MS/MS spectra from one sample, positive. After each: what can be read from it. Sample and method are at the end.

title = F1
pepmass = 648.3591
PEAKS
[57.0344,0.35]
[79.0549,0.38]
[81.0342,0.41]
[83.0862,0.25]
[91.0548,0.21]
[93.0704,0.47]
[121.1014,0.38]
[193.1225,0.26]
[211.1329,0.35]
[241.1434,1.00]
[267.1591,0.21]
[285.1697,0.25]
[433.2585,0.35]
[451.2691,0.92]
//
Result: Main product ions: 451.2691 C25H39O7+, 241.1434 C13H21O4+, 121.1014 C9H13+, 93.0704 C7H9+, 81.0342 C5H5O+, 79.0549 C6H7+. A weak lead: MGDG 22:4;O3, C31H50O13, [M+NH4]+. Confidence 0.52. Collision energy 27.5.

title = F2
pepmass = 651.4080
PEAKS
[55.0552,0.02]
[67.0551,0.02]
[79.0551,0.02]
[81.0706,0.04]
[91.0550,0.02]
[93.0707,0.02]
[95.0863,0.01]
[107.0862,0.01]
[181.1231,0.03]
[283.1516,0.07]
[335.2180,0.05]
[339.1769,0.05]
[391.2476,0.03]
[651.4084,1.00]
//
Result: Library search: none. No confident formula. Collision energy 27.5.

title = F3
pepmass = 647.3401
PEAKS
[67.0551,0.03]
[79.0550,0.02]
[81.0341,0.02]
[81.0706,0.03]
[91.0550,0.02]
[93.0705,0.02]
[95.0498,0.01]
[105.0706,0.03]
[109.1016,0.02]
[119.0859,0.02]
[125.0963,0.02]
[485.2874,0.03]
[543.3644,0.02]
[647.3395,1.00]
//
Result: Main product ions: 485.2874 C27H42NaO6+, 81.0706 C6H9+, 67.0551 C5H7+. Ion formula probably C33H52NaO11+. Confidence 0.57. Collision energy 27.5.

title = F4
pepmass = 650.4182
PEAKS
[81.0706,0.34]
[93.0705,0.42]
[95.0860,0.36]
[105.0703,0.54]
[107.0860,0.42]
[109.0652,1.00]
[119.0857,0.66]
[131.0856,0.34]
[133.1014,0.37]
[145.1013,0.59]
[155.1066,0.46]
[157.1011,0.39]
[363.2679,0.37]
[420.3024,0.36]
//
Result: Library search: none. Ranked ion formulas (unconfirmed): C36H61NO7P+ (score 0.39, explains 95%). Small ions: 155.1066 C9H15O2+, 145.1013 C11H13+, 119.0857 C9H11+, 109.0652 C7H9O+, 105.0703 C8H9+. Collision energy 27.5.

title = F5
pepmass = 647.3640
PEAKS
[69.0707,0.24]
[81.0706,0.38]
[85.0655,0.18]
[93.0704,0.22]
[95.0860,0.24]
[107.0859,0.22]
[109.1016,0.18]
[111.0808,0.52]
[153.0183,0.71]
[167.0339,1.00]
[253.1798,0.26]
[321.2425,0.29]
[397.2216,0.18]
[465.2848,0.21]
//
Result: Fragments: 167.0339 C8H7O4+, 153.0183 C7H5O4+, 111.0808 C7H11O+, 81.0706 C6H9+. Ion formula probably C32H55O13+. Confidence 0.80. Collision energy 27.5.

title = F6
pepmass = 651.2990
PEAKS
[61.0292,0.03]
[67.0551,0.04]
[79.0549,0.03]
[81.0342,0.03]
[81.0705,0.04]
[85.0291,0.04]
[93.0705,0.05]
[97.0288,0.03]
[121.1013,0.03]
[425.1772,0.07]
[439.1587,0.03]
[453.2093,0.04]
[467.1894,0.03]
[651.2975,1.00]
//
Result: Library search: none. No confident formula. Small ions: 121.1013 C9H13+, 97.0288 C5H5O2+, 93.0705 C7H9+. Collision energy 27.5.

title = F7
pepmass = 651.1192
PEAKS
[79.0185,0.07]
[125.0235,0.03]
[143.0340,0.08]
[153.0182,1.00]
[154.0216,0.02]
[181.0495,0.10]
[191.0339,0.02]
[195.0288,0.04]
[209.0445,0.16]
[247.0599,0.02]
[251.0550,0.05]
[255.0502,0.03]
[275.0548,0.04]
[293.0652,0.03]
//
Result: Main product ions: 209.0445 C10H9O5+, 153.0182 C7H5O4+. Tentatively Methyl 3,4,6-tri-O-galloyl-glucopyranoside, COC1OC(COC(=O)c2cc(O)c(O)c(O)c2)C(OC(=O)c2cc(O)c(O)c(O)c2)C(OC(=O)c2cc(O)c(O)c(O)c2)C1O or a related isomer (C28H26O18, [M+H]+). Confidence 0.50. Collision energy 27.5.
Chance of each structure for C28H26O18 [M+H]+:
  Methyl 3,4,6-tri-O-galloyl-glucopyranoside, COC1OC(COC(=O)c2cc(O)c(O)c(O)c2)C(OC(=O)c2cc(O)c(O)c(O)c2)C(OC(=O)c2cc(O)c(O)c(O)c2)C1O 23%
  O=C(OCC1OC(COC(=O)c2cc(O)c(O)c(O)c2)C(OC(=O)c2cc(O)c(O)c(O)c2)C(O)C1O)c1cc(O)c(O)c(O)c1 9%
  Methyl 2,3,6-tri-O-galloyl-glucopyranoside, COC1OC(COC(=O)c2cc(O)c(O)c(O)c2)C(O)C(OC(=O)c2cc(O)c(O)c(O)c2)C1OC(=O)c1cc(O)c(O)c(O)c1 8%
  COC1C(O)OC(COC(=O)c2cc(O)c(O)c(O)c2)C(OC(=O)c2cc(O)c(O)c(O)c2)C1OC(=O)c1cc(O)c(O)c(O)c1 4%
  something else 56%

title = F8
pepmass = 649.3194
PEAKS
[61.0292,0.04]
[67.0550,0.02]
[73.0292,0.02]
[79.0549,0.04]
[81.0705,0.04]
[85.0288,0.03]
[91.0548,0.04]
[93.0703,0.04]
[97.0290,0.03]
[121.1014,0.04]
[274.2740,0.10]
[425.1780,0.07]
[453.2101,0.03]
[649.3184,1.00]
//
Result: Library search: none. No confident formula. Small ions: 121.1014 C9H13+, 93.0703 C7H9+, 91.0548 C7H7+, 85.0288 C4H5O2+, 81.0705 C6H9+. Collision energy 27.5.

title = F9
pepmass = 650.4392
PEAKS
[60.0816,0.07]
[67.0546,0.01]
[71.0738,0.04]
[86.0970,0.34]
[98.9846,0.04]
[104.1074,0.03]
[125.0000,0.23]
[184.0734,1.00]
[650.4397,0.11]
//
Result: Fragments: 184.0734 C5H15NO4P+, 86.0970 C5H12N+. Probably PC 25:1;O, C33H65NO9P, as [M]+. Confidence 0.70. Collision energy 27.5.

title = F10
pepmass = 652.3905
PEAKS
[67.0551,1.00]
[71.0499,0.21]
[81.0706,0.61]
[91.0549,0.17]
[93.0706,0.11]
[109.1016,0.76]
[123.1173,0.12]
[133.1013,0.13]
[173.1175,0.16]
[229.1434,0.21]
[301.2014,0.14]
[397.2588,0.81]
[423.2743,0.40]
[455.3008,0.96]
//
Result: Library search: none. No confident formula. Small ions: 173.1175 C9H17O3+, 133.1013 C10H13+, 123.1173 C9H15+, 109.1016 C8H13+. Collision energy 27.5.

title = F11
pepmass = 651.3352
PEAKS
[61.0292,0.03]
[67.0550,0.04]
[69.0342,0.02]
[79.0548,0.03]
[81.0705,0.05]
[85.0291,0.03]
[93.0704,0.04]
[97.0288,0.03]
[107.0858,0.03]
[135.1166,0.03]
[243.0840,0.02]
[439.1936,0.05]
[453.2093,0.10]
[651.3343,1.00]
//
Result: Assigned ions: 453.2093 C21H34NaO9+, 439.1936 C20H32NaO9+, 81.0705 C6H9+. C32H52NaO12+; most likely C32H52O12 as [M+Na]+. No structure assigned. Confidence 0.89. Collision energy 27.5.

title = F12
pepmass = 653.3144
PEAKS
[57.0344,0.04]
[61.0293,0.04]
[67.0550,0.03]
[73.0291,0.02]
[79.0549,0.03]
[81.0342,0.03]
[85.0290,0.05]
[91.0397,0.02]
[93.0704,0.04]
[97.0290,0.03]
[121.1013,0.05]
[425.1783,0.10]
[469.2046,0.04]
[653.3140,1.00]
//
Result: Peaks explained: 425.1783 C19H30NaO9+, 85.0290 C4H5O2+. Ion formula probably C31H50NaO13+. Confidence 0.63. Collision energy 27.5.

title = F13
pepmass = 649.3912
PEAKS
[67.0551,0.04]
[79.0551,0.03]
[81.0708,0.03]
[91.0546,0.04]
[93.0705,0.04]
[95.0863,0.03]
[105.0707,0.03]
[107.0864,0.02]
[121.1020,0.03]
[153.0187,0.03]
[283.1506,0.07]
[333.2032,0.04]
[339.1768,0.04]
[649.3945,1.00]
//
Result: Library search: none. No confident formula. Small ions: 93.0705 C7H9+, 91.0546 C7H7+. Collision energy 27.5.

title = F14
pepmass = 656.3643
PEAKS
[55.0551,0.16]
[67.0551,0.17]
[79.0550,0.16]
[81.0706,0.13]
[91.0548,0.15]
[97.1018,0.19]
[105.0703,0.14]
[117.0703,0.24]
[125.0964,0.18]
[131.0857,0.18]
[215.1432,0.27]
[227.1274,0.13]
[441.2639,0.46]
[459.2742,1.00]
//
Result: Fragments: 459.2742 C27H39O6+, 215.1432 C15H19O+, 117.0703 C9H9+, 97.1018 C7H13+. C33H54NO12+; most likely C33H50O12 as [M+NH4]+. No structure assigned. Confidence 0.81. Collision energy 27.5.

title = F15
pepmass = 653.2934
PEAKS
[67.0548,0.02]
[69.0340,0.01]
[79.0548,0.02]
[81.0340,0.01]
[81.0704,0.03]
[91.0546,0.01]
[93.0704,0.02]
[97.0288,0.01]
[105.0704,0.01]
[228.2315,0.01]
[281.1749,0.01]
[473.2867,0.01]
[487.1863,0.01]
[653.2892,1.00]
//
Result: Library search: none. No confident formula. Small ions: 93.0704 C7H9+, 91.0546 C7H7+, 81.0704 C6H9+, 79.0548 C6H7+, 67.0548 C5H7+. Collision energy 27.5.

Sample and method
Organism listed for the study: Bergenia purpurascens
MS platform: Q Exactive
Study: Reference metabolome of Bergenia purpurascens, several tissues, redundant spectra removed
